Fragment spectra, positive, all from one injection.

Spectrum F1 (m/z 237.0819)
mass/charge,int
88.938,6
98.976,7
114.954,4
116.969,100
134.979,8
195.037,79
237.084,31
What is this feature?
Probably not a sample metabolite as such: calcium adduct ion, CaC8H21O3S+. Elutes at 5.2 min.

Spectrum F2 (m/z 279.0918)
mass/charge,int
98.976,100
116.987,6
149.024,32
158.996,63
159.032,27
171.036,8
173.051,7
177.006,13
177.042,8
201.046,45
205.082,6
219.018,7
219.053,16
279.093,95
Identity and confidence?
Composition C18H16OP+; not identified further. Some main peaks are unassigned, so the spectrum may be mixed. Elutes at 5.2 min.

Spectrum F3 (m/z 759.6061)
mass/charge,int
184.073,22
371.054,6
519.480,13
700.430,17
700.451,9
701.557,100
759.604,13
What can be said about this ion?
Tentative formulas, best first: C42H83N2O9+ 0.10. Elutes at 5.3 min.

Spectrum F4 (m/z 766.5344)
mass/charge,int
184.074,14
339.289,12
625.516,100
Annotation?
Composition C43H77NO8P+; not identified further. Elutes at 6.5 min.

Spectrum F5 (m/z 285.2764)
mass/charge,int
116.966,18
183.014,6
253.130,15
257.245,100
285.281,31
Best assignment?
Ion formula probably C18H37O2+. Some main peaks are unassigned, so the spectrum may be mixed. Elutes at 5.3 min.

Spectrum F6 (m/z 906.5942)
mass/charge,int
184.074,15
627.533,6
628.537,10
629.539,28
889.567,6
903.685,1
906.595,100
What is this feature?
Composition C47H87NO13P+; not identified further. What was isolated is the M+2 isotope of that ion. Elutes at 6.0 min.

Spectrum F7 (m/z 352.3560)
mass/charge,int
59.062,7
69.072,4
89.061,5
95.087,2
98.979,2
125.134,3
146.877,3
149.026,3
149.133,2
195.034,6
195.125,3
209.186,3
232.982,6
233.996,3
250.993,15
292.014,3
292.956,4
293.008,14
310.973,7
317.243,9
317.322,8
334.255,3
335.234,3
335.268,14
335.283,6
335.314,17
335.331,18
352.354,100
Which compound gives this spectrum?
Neutral losses: NH3 to 335.331. Small ions: 149.133 C11H17+. Elutes at 5.1 min.

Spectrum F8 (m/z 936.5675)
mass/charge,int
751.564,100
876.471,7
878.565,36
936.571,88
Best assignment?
Ion formula probably C54H83NO10P+. Elutes at 5.8 min.

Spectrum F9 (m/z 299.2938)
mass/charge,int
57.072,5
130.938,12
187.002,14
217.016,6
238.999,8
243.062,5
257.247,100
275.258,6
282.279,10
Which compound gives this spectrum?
Tentatively Isopropyl palmitate, CCCCCCCCCCCCCCCC(=O)OC(C)C or a related isomer (C19H38O2, [M+H]+). Elutes at 5.7 min.
Chance of each structure for C19H38O2 [M+H]+: Isopropyl palmitate, CCCCCCCCCCCCCCCC(=O)OC(C)C 0.62 | Propyl palmitate, CCCCCCCCCCCCCCCC(=O)OCCC 0.05 | other 0.33
Peaks: 257.247: C16H33O2+ (loss of C3H6)

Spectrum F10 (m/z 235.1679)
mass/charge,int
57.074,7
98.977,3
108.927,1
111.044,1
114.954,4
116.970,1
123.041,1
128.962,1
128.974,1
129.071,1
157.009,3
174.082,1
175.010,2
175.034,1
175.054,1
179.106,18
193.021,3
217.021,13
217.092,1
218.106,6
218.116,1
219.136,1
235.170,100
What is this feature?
Ion formula probably C15H23O2+. This spectrum alone may not be enough to confirm it. Elutes at 5.1 min.

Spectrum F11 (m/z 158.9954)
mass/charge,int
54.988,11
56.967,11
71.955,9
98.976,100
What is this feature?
Reads as inorganic or metal-containing ion. Elutes at 5.1 min.

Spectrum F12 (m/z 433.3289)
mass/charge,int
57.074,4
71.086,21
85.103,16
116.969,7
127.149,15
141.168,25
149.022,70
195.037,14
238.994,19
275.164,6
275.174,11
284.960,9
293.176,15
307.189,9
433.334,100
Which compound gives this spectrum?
Likely formula C27H44O4 ([M+H]+, ion C27H45O4+). Elutes at 5.2 min.

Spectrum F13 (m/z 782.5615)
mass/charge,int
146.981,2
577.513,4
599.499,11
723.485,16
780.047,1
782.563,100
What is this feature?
Composition C42H82NNaO8P+; not identified further. Elutes at 6.7 min.
Peaks: 146.981: C2H5NaO4P+ | 599.499: C37H68NaO4+ | 782.563: C42H82NNaO8P+ (precursor)

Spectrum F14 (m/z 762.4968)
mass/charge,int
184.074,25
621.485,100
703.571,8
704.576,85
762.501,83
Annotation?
Composition C43H73NO8P+; not identified further. Elutes at 5.8 min.

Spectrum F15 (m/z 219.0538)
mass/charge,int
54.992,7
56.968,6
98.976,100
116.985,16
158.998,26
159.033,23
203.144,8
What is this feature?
Reads as metal adduct ion. Elutes at 5.2 min.

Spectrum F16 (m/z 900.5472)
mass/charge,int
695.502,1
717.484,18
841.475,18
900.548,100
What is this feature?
Likely the lipid PC 44:12 (C52H80NO8P, [M+Na]+). Elutes at 5.6 min.
Peaks: 841.475: C49H71NaO8P+ (loss of C3H9N) | 900.548: C52H80NNaO8P+ (precursor)

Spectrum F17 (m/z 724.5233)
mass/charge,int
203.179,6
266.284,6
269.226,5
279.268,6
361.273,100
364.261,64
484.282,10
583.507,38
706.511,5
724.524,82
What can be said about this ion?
A weak lead: PE O-36:5, C41H74NO7P, [M+H]+. Elutes at 6.7 min.
Peaks: 203.179: C15H23+ | 266.284: C18H36N+ | 269.226: C20H29+ | 279.268: C19H35O+ | 361.273: C23H37O3+ | 364.261: C18H39NO4P+ | 484.282: C25H43NO6P+ | 583.507: C39H67O3+ | 724.524: C41H75NO7P+ (precursor)

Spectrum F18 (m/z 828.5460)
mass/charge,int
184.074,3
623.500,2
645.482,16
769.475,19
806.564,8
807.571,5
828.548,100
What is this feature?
Likely formula C46H80NO8P ([M+Na]+, ion C46H80NNaO8P+). Elutes at 6.2 min.
Peaks: 769.475: C43H71NaO8P+ (loss of C3H9N) | 828.548: C46H80NNaO8P+ (precursor)

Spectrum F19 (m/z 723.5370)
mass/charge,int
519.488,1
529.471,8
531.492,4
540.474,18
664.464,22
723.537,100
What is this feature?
A weak lead: SM 34:2;O2, C39H77N2O6P, [M+Na]+. Elutes at 5.3 min.
Peaks: 664.464: C36H68NNaO6P+ (loss of C3H9N) | 723.537: C39H77N2NaO6P+ (precursor)

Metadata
Source: Mus musculus
Run details: genotype: db/m control; method: positive ion mode; health: control; material: Retina
Dataset: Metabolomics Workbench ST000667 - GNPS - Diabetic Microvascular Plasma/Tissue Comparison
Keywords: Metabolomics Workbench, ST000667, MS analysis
